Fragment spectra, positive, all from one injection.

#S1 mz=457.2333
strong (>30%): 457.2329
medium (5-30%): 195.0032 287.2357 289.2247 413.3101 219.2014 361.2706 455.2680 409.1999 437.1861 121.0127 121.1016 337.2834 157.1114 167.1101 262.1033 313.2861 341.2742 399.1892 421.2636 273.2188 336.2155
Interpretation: Ion formula probably C21H39NaO7P+. This ion alone may not settle the call. Retention 274 s.

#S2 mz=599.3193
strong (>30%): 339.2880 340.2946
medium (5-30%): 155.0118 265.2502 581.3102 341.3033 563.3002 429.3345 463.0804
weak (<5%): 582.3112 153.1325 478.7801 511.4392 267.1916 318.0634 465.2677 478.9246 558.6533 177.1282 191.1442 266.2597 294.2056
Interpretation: Probably LPI 18:1, C27H51O12P, as [M+H]+. Retention 267 s.
Annotated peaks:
- m/z 581.3102 C27H50O11P+ (loss of H2O)
- m/z 563.3002 C27H48O10P+ (loss of 2 H2O)
- m/z 341.3033 C21H41O3+
- m/z 339.2880 C21H39O3+
- m/z 265.2502 C18H33O+

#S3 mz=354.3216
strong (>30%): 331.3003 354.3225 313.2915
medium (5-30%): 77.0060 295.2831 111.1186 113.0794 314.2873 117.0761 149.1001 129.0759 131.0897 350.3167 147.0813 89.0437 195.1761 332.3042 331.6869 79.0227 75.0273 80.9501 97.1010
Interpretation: Small ions: 111.1186 C8H15+, 97.1010 C7H13+. Retention 270 s.

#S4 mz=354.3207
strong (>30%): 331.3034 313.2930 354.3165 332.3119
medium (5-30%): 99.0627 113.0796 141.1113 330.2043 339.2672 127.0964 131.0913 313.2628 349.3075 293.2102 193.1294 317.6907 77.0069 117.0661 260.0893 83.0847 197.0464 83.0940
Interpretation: Small ions: 83.0847 C6H11+. Retention 260 s.

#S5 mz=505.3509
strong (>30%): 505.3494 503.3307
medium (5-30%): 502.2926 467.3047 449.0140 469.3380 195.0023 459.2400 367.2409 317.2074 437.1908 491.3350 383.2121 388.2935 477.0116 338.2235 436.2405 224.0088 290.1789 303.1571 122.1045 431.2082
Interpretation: Ion formula probably C28H50NaO6+. This scan alone may not settle the call. Retention 270 s.

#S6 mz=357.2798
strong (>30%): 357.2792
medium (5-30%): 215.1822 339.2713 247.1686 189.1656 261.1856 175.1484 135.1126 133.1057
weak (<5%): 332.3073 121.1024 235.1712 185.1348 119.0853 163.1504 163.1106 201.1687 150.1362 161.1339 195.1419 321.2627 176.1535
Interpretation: Ion formula C24H37O2+; adduct and structure open. Retention 250 s.

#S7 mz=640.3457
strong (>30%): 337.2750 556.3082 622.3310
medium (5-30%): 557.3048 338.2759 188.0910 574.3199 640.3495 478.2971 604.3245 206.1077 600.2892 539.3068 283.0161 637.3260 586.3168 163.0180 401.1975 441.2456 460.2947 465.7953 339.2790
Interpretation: Precursor loses H2O to 622.3310, 2 H2O to 604.3245, C6H10O5 to 478.2971. Retention 249 s.

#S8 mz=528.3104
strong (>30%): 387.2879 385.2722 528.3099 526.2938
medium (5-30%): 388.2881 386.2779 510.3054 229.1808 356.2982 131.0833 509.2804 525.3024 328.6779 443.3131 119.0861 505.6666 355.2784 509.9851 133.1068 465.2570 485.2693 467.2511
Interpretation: Probably LPE 22:5, C27H46NO7P, as [M+H]+. Retention 258 s.
Annotated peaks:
- m/z 528.3099 precursor
- m/z 485.2693 C25H42O7P+ (loss of C2H5N)
- m/z 467.2511 C25H40O6P+ (loss of C2H7NO)
- m/z 387.2879 C25H39O3+
- m/z 356.2982 C24H38NO+
- m/z 229.1808 C13H25O3+
- m/z 119.0861 C9H11+

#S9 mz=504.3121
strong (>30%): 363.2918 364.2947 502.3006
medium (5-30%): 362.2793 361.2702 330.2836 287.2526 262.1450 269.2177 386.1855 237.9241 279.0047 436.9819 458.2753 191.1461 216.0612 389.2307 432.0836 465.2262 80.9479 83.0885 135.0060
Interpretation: Probably LPE 20:3, C25H46NO7P, as [M+H]+. This scan alone may not settle the call. Retention 259 s.
Annotated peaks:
- m/z 363.2918 C23H39O3+
- m/z 362.2793 C19H41NO3P+
- m/z 361.2702 C23H37O3+
- m/z 262.1450 C15H20NO3+
- m/z 216.0612 C5H15NO6P+

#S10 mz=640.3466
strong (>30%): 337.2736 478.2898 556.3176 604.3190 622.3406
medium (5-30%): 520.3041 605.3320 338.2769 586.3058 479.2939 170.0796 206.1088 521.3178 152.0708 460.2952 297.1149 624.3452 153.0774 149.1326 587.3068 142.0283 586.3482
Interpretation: Precursor loses H2O to 622.3406, C6H10O5 to 478.2898. Retention 247 s.

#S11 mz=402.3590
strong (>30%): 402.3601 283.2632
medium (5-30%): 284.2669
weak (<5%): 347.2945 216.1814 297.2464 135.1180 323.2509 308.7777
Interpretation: [M]+ of C23H48NO4; a weak lead is 2-hexadecanoyloxyethyl-bis(2-hydroxyethyl)-methylazanium, CCCCCCCCCCCCCCCC(=O)OCC[N+](C)(CCO)CCO or something close to it. Retention 273 s.
Structure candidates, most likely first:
- 2-hexadecanoyloxyethyl-bis(2-hydroxyethyl)-methylazanium, CCCCCCCCCCCCCCCC(=O)OCC[N+](C)(CCO)CCO as [M]+ (67%)
- 2-[2-[2-(methylamino)ethoxy]ethoxy]ethyl hexadecanoate, CCCCCCCCCCCCCCCC(=O)OCCOCCOCCNC as [M+H]+ (5%)
- none of these (28%)
Annotated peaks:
- m/z 402.3601 precursor
- m/z 283.2632 C18H35O2+

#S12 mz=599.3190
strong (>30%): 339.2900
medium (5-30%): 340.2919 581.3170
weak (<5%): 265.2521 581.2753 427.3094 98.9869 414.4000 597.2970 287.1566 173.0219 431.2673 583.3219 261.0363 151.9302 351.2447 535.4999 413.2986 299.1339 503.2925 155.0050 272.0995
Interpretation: Probably LPI 18:1, C27H51O12P, as [M+H]+. Retention 267 s.
Annotated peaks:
- m/z 339.2900 C21H39O3+
- m/z 265.2521 C18H33O+

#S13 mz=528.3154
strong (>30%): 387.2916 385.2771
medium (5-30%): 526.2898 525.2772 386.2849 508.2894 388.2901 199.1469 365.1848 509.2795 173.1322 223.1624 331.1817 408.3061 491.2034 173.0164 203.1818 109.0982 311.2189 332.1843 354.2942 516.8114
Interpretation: Likely formula C27H46NO7P ([M+H]+, ion C27H47NO7P+). This scan alone may not settle the call. Retention 257 s.
Annotated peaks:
- m/z 387.2916 C25H39O3+
- m/z 386.2849 C21H41NO3P+
- m/z 385.2771 C25H37O3+
- m/z 365.1848 C20H30O4P+
- m/z 311.2189 C18H31O4+
- m/z 203.1818 C15H23+
- m/z 199.1469 C15H19+
- m/z 173.1322 C13H17+

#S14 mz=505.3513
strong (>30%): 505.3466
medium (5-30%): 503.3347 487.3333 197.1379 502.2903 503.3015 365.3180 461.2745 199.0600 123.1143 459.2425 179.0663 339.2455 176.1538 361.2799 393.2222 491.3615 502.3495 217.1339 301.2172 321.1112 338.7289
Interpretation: Ion formula probably C28H50NaO6+. This scan alone may not settle the call. Retention 271 s.

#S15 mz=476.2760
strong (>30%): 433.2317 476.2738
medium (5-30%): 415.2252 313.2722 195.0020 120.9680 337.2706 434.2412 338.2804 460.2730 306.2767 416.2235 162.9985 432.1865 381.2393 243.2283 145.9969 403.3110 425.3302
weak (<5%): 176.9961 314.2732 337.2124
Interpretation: Probably LPE 16:0, C21H44NO7P, as [M+Na]+. Retention 260 s.
Annotated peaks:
- m/z 476.2738 precursor
- m/z 433.2317 C19H39NaO7P+ (loss of C2H5N)
- m/z 415.2252 C19H37NaO6P+ (loss of C2H7NO)
- m/z 381.2393 C18H38O6P+ (loss of C3H6NNaO)
- m/z 338.2804 C17H41NO3P+
- m/z 337.2706 C19H38NaO3+
- m/z 337.2124 C16H34O5P+
- m/z 313.2722 C19H37O3+
- m/z 195.0020 C3H9NaO6P+
- m/z 145.9969 C2H6NNaO3P+
- m/z 120.9680 C2H2O4P+

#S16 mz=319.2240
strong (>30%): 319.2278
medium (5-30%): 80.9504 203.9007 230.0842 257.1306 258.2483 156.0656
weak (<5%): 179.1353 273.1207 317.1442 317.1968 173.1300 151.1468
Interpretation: Ion formula probably C20H31O3+. This scan alone may not settle the call. Retention 272 s.

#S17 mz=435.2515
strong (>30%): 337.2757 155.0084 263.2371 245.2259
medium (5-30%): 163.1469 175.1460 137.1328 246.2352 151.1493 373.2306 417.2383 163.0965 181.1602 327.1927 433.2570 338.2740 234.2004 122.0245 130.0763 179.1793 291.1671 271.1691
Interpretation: A weak lead: LPA 18:2, C21H39O7P, [M+H]+. Retention 273 s.
Annotated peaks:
- m/z 417.2383 C21H38O6P+ (loss of H2O)
- m/z 337.2757 C21H37O3+ (loss of H3PO4)
- m/z 263.2371 C18H31O+
- m/z 245.2259 C18H29+
- m/z 181.1602 C12H21O+
- m/z 179.1793 C13H23+
- m/z 163.1469 C12H19+
- m/z 163.0965 C7H15O4+
- m/z 151.1493 C11H19+
- m/z 137.1328 C10H17+

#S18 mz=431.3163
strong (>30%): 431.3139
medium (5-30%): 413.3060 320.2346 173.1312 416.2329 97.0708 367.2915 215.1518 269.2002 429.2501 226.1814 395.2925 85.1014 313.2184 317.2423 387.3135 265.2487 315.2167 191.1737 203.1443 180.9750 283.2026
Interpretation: Ion formula C27H43O4+; adduct and structure open. This scan alone may not settle the call. Retention 266 s.

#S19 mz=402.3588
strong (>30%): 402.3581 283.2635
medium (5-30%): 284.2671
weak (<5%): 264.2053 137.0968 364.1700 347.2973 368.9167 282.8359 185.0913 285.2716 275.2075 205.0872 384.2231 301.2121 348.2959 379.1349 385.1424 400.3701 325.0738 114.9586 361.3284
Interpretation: [M]+ of C23H48NO4; a weak lead is 2-hexadecanoyloxyethyl-bis(2-hydroxyethyl)-methylazanium, CCCCCCCCCCCCCCCC(=O)OCC[N+](C)(CCO)CCO or something close to it. This scan alone may not settle the call. Retention 272 s.
Structure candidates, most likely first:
- 2-hexadecanoyloxyethyl-bis(2-hydroxyethyl)-methylazanium, CCCCCCCCCCCCCCCC(=O)OCC[N+](C)(CCO)CCO as [M]+ (64%)
- 2-[2-[2-(methylamino)ethoxy]ethoxy]ethyl hexadecanoate, CCCCCCCCCCCCCCCC(=O)OCCOCCOCCNC as [M+H]+ (3%)
- none of these (33%)
Annotated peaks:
- m/z 402.3581 precursor
- m/z 283.2635 C18H35O2+

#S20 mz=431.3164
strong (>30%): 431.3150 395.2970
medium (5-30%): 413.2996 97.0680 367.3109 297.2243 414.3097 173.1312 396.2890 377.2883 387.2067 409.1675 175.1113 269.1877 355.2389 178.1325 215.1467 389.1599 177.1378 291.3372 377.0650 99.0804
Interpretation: Ion formula probably C27H43O4+. Retention 263 s.

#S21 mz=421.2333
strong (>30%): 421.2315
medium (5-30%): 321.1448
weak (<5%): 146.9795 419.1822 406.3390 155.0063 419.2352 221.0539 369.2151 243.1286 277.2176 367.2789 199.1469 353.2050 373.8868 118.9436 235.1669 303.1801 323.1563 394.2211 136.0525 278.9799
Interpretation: Tentatively Tri(butoxyethyl)phosphate, CCCCOCCOP(=O)(OCCOCCCC)OCCOCCCC (C18H39O7P, [M+Na]+). Retention 277 s.

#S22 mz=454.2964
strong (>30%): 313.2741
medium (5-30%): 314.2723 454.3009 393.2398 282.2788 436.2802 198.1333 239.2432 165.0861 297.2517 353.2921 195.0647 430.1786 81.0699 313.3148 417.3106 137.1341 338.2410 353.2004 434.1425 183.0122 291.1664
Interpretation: Probably LPE 16:0, C21H44NO7P, as [M+H]+. Retention 262 s.
Annotated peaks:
- m/z 436.2802 C21H43NO6P+ (loss of H2O)
- m/z 393.2398 C19H38O6P+ (loss of C2H7NO)
- m/z 313.2741 C19H37O3+
- m/z 282.2788 C18H36NO+
- m/z 195.0647 C10H11O4+
- m/z 137.1341 C10H17+
- m/z 81.0699 C6H9+

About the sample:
Source: Homo sapiens
Acquired on: maXis
Preparation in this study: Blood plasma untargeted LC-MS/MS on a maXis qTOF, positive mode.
Sample: time: 060 min after dosing; method: LC-MS/MS positive mode maXis; material: blood plasma; clinical group: before antibiotics; treatment: probe drugs (omeprazole, dextromethorphan, caffeine, midazolam)
Data set: INN - Drug Metabolism Blood
